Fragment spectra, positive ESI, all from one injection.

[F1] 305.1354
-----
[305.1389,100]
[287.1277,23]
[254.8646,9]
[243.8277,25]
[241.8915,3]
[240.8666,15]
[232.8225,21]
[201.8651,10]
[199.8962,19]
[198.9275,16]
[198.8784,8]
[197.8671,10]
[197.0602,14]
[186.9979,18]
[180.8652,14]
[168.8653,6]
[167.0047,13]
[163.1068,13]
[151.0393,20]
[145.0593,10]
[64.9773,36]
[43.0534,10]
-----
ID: By mass alone: 163.1068 C6H15N2O3+, 43.0534 C3H7+. No formula scored well. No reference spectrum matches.

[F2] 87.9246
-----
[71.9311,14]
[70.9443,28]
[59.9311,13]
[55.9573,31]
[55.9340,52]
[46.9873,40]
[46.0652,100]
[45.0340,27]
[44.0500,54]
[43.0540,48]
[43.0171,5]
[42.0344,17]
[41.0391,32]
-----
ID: No formula scored well. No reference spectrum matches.

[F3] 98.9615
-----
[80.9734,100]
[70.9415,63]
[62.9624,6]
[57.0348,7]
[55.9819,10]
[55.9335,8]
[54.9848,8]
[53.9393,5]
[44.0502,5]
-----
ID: Likely inorganic or metal-containing ion.

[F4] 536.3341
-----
[519.3226,15]
[518.3221,100] = C26H49NO7P+ (loss of H2O)
[501.3076,6]
[500.3120,19] = C26H47NO6P+ (loss of 2 H2O)
[281.0492,9]
[184.0718,67] = C5H15NO4P+
[104.1067,78] = C5H14NO+
-----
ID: Ion C26H51NO8P+, likely [M+H]+ of C26H50NO8P; structure open. Likely class: Glycerophospholipids.

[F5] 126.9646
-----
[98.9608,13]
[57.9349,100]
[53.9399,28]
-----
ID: Likely inorganic or metal-containing ion.

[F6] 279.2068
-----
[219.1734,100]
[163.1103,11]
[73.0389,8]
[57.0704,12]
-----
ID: Candidate ion formulas, none certain: C16H27N2O2+ (49% of fragment height). The first would be C16H26N2O2 as [M+H]+. Assuming C16H27N2O2+: fragment formulas: 219.1734 C15H23O+, 163.1103 C11H15O+, 73.0389 C2H5N2O+, 57.0704 C4H9+. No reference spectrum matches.

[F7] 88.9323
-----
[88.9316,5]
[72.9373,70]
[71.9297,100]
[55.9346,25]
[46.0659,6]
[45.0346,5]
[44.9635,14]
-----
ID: Likely inorganic or metal-containing ion.

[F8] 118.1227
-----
[118.1222,7] = C6H16NO+ precursor
[100.1119,32] = C6H14N+ (loss of H2O)
[76.9316,4]
[74.0966,15] = C4H12N+ (loss of C2H4O)
[72.9368,6]
[72.0810,51] = C4H10N+ (loss of C2H6O)
[59.0733,100]
[58.0655,75] = C3H8N+ (loss of C3H8O)
[55.9346,6]
[46.0657,7] = C2H8N+ (loss of C4H8O)
[45.0340,25] = C2H5O+ (loss of C4H11N)
[44.0502,61] = C2H6N+ (loss of C4H10O)
-----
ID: [M+H]+ of C6H15NO, probably N,N-Diethylethanolamine, CCN(CC)CCO. Likely class: Organonitrogen compounds.
Candidates for C6H15NO [M+H]+, with the chance of each: N,N-Diethylethanolamine, CCN(CC)CCO, p=0.80; other, p=0.20

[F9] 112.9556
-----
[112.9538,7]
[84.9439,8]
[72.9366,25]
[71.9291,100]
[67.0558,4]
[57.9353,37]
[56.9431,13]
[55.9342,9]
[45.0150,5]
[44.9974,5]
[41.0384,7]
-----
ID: Likely inorganic or metal-containing ion.

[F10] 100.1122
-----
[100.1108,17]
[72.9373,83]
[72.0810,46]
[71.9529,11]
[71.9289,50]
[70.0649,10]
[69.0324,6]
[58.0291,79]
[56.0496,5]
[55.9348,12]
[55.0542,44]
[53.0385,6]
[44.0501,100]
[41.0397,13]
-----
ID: Ion C6H14N+, likely [M+H]+ of C6H13N; structure open.

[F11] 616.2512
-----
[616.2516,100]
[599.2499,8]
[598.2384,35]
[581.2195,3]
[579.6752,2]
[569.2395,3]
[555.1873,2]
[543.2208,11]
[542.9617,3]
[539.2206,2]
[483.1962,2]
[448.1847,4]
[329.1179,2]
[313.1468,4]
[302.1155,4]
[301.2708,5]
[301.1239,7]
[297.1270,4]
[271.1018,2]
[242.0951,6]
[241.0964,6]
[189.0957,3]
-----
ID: Mass differences fit H2O to 598.2384. Candidate ion formulas, none certain: C33H37F3NO7+ (96% of fragment height); C33H40F2NO6S+ (96% of fragment height). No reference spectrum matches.

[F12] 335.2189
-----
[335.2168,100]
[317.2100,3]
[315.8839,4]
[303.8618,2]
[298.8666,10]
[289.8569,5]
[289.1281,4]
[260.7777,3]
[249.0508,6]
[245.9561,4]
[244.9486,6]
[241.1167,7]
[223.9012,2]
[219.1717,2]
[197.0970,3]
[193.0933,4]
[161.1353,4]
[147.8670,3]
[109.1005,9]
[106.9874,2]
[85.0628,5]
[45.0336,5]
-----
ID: By mass alone: 109.1005 C8H13+, 45.0336 C2H5O+. No formula scored well. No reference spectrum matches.

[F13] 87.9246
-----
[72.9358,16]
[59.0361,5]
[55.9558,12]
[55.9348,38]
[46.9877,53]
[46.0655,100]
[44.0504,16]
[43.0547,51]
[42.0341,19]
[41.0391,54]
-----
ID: No formula scored well. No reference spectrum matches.

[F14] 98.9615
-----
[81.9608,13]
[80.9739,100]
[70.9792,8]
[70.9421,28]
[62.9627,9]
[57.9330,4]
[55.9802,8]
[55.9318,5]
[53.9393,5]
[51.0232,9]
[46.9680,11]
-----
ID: Likely inorganic or metal-containing ion.

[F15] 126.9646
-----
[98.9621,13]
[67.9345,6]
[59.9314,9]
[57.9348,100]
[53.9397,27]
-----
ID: Likely inorganic or metal-containing ion.

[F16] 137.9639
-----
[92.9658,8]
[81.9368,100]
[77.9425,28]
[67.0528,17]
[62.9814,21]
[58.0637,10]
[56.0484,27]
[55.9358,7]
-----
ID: Likely inorganic or metal-containing ion.

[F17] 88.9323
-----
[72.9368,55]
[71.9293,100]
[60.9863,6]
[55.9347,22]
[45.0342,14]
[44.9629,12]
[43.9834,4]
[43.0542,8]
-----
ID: Likely inorganic or metal-containing ion.

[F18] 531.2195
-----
[531.2184,100] = C26H36NaO10+ precursor
[485.2081,3]
[356.1930,2]
[355.1864,28] = C20H28NaO4+
[309.1797,5] = C19H26NaO2+
-----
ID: Ion C26H36NaO10+, likely [M+Na]+ of C26H36O10; structure open.

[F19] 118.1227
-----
[118.1222,20] = C6H16NO+ precursor
[100.1118,29] = C6H14N+ (loss of H2O)
[74.0967,19] = C4H12N+ (loss of C2H4O)
[72.0808,46] = C4H10N+ (loss of C2H6O)
[59.0733,100]
[58.0657,81] = C3H8N+ (loss of C3H8O)
[45.0338,24] = C2H5O+ (loss of C4H11N)
[44.0501,54] = C2H6N+ (loss of C4H10O)
-----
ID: [M+H]+ of C6H15NO, probably N,N-Diethylethanolamine, CCN(CC)CCO. Likely class: Organonitrogen compounds.
Candidates for C6H15NO [M+H]+, with the chance of each: N,N-Diethylethanolamine, CCN(CC)CCO, p=0.80; other, p=0.20

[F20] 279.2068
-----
[221.1929,5]
[220.1747,6]
[219.1733,100] = C15H23O+ (loss of CH4N2O)
[203.1423,4] = C14H19O+ (loss of C2H8N2O)
[177.0905,4] = C11H13O2+
[163.1459,5]
[163.1119,15] = C11H15O+
[149.0233,5]
[99.0811,7] = C6H11O+
[96.0882,7]
[95.0837,11]
[95.0490,15] = C6H7O+
[93.0692,8] = C7H9+
[73.0404,10]
[69.0345,4]
[57.0713,5]
[55.0181,7] = C3H3O+
[45.0346,8]
-----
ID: Ion C16H27N2O2+, likely [M+H]+ of C16H26N2O2; structure open.
Candidates for C16H26N2O2 [M+H]+, with the chance of each: (3,5-ditert-butyl-4-hydroxyphenyl)methylurea, CC(C)(C)c1cc(CNC(N)=O)cc(C(C)(C)C)c1O, p=0.11; other, p=0.89

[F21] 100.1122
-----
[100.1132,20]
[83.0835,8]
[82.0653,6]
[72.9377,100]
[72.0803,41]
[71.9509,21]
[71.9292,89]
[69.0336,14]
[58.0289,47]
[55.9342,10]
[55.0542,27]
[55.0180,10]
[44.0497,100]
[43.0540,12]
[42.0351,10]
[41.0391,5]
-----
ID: Ion C6H14N+, likely [M+H]+ of C6H13N; structure open.

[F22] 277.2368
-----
[259.2030,8]
[245.1877,10]
[201.8621,5]
[201.0163,7]
[199.8849,11]
[198.8931,6]
[183.8931,8]
[182.8875,5]
[181.0969,8]
[176.9880,5]
[157.8708,6]
[155.8992,5]
[155.0835,6]
[149.0901,5]
[93.0710,7]
[89.0598,100]
[85.1017,22] = C6H13+
[84.9572,13]
[71.0859,53] = C5H11+
[57.0697,28] = C4H9+
[45.0340,66] = C2H5O+
[43.0539,13] = C3H7+
-----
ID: Ion C15H33O4+, likely [M+H]+ of C15H32O4; structure open. Likely class: Organooxygen compounds.
Candidates for C15H32O4 [M+H]+, with the chance of each: 2-[2-(2-nonoxyethoxy)ethoxy]ethanol, CCCCCCCCCOCCOCCOCCO, p=0.39; 2-[2-[2-(6-methyloctoxy)ethoxy]ethoxy]ethanol, CCC(C)CCCCCOCCOCCOCCO, p=0.05; 2-[2-[2-(2-methyloctoxy)ethoxy]ethoxy]ethanol, CCCCCCC(C)COCCOCCOCCO, p=0.05; 2-[2-[2-(7-methyloctoxy)ethoxy]ethoxy]ethanol, CC(C)CCCCCCOCCOCCOCCO, p=0.03; other, p=0.48

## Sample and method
Organism or sample type: Homo sapiens
Instrument: 6545 Q-TOF LC/MS
Study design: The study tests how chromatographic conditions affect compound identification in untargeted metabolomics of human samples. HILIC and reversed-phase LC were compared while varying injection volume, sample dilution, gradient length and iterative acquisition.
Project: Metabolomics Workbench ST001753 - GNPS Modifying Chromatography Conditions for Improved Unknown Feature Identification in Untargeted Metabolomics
